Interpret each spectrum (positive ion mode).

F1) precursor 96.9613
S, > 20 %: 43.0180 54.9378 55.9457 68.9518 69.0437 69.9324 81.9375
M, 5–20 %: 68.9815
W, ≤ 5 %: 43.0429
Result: Likely inorganic or metal-containing ion.

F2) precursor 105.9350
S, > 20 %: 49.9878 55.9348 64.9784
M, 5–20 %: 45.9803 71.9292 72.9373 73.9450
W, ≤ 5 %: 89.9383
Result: Likely inorganic or metal-containing ion.

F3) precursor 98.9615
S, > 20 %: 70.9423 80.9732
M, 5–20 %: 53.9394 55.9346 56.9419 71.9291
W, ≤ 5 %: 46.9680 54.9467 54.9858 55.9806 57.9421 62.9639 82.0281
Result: Likely inorganic or metal-containing ion.

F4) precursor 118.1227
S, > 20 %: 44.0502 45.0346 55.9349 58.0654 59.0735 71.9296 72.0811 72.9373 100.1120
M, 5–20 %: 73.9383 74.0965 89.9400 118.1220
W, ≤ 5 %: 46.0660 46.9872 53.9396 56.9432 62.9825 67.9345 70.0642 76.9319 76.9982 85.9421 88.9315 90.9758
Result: Composition C6H16NO+; not identified further. Class: Organonitrogen compounds.
Fragment ions: 118.1220: C6H16NO+ (precursor) | 100.1120: C6H14N+ (H2O lost) | 74.0965: C4H12N+ (C2H4O lost) | 72.0811: C4H10N+ (C2H6O lost) | 58.0654: C3H8N+ (C3H8O lost) | 44.0502: C2H6N+ (C4H10O lost)

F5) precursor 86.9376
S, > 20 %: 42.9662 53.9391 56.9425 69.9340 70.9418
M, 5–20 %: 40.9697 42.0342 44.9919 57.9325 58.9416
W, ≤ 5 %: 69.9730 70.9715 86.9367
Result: Neutral losses: CO to 58.9416.

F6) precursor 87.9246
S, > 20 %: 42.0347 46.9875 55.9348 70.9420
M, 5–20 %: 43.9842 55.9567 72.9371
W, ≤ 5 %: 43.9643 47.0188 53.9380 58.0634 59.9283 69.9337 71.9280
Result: Likely inorganic or metal-containing ion.

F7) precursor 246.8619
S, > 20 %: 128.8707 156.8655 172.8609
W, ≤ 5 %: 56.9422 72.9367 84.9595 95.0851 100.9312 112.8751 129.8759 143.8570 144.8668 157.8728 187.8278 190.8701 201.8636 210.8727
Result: Likely inorganic or metal-containing ion.

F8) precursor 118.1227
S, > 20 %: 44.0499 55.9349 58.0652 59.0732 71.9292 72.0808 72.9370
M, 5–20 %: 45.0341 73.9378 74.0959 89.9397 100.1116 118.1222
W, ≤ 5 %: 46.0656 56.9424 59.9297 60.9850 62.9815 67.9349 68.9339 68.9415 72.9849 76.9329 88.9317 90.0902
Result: Composition C6H16NO+; not identified further.

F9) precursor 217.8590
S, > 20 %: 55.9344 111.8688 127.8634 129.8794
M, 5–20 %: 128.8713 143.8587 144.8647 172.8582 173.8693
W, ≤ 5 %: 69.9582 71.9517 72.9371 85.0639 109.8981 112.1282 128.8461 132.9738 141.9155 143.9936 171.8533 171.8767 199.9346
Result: Likely inorganic or metal-containing ion.

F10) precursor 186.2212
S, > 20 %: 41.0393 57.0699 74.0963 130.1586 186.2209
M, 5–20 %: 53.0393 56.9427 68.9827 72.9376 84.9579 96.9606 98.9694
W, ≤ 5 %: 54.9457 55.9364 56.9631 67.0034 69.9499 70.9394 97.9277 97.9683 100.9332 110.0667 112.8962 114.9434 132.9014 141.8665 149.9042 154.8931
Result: Ion formula probably C12H28N+. This spectrum alone may not be enough to confirm it.
Fragment ions: 186.2209: C12H28N+ (precursor) | 130.1586: C8H20N+ (C4H8 lost) | 74.0963: C4H12N+ (C8H16 lost) | 57.0699: C4H9+ (C8H19N lost) | 41.0393: C3H5+ (C9H23N lost)

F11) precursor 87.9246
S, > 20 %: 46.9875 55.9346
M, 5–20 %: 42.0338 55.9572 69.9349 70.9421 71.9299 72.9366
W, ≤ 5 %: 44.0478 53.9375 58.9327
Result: Likely inorganic or metal-containing ion.

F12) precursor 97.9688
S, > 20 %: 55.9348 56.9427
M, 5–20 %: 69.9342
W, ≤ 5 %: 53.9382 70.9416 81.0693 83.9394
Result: Likely inorganic or metal-containing ion.

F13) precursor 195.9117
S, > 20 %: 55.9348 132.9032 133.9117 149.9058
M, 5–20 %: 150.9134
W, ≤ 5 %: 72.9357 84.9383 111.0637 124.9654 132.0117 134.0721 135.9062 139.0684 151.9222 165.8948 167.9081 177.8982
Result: Likely inorganic or metal-containing ion.

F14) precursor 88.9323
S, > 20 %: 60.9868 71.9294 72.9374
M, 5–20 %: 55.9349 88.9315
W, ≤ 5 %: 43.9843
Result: Likely inorganic or metal-containing ion.

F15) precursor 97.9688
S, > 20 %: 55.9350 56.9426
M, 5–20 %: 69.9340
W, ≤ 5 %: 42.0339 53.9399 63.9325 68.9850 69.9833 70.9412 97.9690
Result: Likely inorganic or metal-containing ion.

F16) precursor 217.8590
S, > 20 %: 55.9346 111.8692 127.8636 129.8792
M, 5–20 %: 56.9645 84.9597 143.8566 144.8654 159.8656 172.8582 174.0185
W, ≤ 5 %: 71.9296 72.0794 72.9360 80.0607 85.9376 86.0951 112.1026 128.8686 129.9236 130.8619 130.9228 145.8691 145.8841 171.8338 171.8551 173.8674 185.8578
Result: Likely inorganic or metal-containing ion.

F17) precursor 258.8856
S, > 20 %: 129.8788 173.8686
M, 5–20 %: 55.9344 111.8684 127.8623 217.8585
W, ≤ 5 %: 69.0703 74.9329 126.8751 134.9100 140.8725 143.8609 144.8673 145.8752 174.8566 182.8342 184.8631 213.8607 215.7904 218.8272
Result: Likely inorganic or metal-containing ion.

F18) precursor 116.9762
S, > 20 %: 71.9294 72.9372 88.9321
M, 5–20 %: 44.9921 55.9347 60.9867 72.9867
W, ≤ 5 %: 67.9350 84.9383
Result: Likely inorganic or metal-containing ion.

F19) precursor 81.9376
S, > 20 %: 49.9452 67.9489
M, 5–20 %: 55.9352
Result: Likely inorganic or metal-containing ion.

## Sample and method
Organism or sample type: Homo sapiens
MS platform: 6545 Q-TOF LC/MS
Project: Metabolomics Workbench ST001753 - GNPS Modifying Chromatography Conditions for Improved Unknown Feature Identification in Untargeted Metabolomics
